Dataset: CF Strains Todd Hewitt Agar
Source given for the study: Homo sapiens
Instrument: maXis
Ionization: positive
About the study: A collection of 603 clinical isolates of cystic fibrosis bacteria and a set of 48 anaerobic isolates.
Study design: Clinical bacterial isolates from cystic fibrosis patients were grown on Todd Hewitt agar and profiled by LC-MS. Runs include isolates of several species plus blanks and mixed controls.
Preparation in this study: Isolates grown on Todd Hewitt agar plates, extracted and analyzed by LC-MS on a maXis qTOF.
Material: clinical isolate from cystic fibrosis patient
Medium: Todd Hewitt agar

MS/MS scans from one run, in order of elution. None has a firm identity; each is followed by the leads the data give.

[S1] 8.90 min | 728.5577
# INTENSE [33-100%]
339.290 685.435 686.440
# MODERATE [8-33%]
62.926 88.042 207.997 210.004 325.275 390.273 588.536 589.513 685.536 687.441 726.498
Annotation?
Ion formula probably C41H79NO7P+.

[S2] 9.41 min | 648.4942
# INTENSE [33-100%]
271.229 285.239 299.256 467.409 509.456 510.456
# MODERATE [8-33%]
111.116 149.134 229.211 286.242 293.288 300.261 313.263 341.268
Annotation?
Small ions: 111.116 C8H15+.

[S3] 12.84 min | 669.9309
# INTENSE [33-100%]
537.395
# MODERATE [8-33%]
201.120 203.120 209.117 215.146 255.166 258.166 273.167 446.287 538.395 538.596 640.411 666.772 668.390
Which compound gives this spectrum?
Unknown.

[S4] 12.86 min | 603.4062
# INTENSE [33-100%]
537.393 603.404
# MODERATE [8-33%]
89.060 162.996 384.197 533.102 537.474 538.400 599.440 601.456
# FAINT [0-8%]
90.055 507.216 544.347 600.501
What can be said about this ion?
Small ions: 90.055 C3H8NO2+, 89.060 C4H9O2+.
